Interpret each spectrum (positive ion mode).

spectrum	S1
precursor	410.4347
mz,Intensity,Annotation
109.1028,10.5,
115.0813,10.6,
124.0879,12.3,
140.1445,11.3,
148.9830,9.4,
158.1535,100.0,C9H20NO+
159.1564,26.2,
172.1677,12.4,C10H22NO+
186.1859,20.7,
247.1321,10.4,
254.0614,9.8,
349.1884,9.7,
353.2828,9.4,
410.4322,96.6,precursor
ID: Tentative composition C27H56NO+. A better scan would help confirm this. Confidence 0.81. Elutes at 707 s.

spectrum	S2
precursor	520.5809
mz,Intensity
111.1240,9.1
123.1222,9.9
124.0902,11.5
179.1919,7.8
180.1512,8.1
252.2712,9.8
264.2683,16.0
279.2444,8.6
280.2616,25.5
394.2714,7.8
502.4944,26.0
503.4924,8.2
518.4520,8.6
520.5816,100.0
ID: Unknown. Elutes at 713 s.

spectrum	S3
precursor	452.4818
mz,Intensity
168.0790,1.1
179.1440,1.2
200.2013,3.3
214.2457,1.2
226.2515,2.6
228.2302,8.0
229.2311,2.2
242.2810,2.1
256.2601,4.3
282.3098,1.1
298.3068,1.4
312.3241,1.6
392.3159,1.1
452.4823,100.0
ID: Tentative composition C30H62NO+. Elutes at 731 s.

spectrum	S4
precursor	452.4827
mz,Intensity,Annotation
139.1214,0.9,
222.1147,0.9,
226.2526,2.4,C15H32N+
228.2321,6.8,C14H30NO+
230.2399,1.2,
242.2840,1.3,C16H36N+
254.2858,1.4,
256.2628,2.7,C16H34NO+
257.2688,2.4,
270.2804,0.9,
284.2939,1.2,C18H38NO+
312.3333,1.1,
436.4879,1.2,
452.4821,100.0,precursor
ID: Tentative composition C30H62NO+. A better scan would help confirm this. Confidence 0.61. Elutes at 732 s.
Chance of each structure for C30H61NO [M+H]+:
N-tetradecylhexadecanamide, CCCCCCCCCCCCCCCC(=O)NCCCCCCCCCCCCCC 11%
N-octadecyldodecanamide, CCCCCCCCCCCCCCCCCCNC(=O)CCCCCCCCCCC 4%
N-dodecyloctadecanamide, CCCCCCCCCCCCCCCCCC(=O)NCCCCCCCCCCCC 3%
something else 82%

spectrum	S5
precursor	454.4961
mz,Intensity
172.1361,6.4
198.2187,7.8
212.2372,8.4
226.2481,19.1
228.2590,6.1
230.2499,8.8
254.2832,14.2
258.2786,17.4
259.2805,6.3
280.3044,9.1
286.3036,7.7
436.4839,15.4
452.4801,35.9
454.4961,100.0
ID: Tentative composition C30H64NO+. Elutes at 744 s.

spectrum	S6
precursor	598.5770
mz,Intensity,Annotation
123.0451,5.5,
158.9594,5.6,
264.2731,6.9,
265.0719,5.9,
287.3078,6.5,
288.2926,7.3,
309.2879,5.7,
311.2933,100.0,C20H39O2+
312.2964,32.3,
348.2866,5.6,
384.1769,6.2,
533.5245,5.6,C36H69O2+ loss of CH7NO2
596.6667,5.8,
598.5770,24.5,precursor
ID: Tentative composition C37H76NO4+. A better scan would help confirm this. Confidence 0.79. Elutes at 750 s.

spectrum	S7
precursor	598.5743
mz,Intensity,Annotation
181.0724,5.6,
258.2796,5.1,C16H36NO+
285.9976,5.3,
309.2729,7.5,
309.3002,9.0,
311.2932,100.0,C20H39O2+
311.3670,5.3,C22H47+
312.2940,7.8,
313.3169,5.2,
415.2818,5.3,
541.4966,5.3,
577.5717,5.1,
596.6043,5.9,
598.5743,14.6,precursor
ID: Tentative composition C37H76NO4+. Confidence 0.60. Elutes at 751 s.

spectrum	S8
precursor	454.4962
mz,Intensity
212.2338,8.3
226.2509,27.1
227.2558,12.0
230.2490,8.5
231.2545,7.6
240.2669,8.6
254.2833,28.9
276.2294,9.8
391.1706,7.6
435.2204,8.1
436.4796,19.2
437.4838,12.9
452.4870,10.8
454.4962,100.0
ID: Tentative composition C30H64NO+. Elutes at 754 s.

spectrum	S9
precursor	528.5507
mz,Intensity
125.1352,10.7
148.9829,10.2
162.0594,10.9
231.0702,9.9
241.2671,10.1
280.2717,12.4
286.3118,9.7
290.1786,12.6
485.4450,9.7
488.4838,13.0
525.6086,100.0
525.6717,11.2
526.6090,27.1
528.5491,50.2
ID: No confident match or formula. Elutes at 775 s.

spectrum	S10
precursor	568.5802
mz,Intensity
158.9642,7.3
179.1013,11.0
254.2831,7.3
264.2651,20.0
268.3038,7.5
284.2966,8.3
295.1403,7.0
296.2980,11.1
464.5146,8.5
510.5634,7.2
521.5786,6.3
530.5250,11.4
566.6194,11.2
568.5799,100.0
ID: Unknown. Elutes at 782 s.

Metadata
Species: Homo sapiens
Instrument: maXis
Sample metadata: treatment: culture in medium at set pH; dose: pH 7; material: cystic fibrosis sputum; clinical group: cystic fibrosis
Data set: WinCF pH Experiment Dec 2015
Accession: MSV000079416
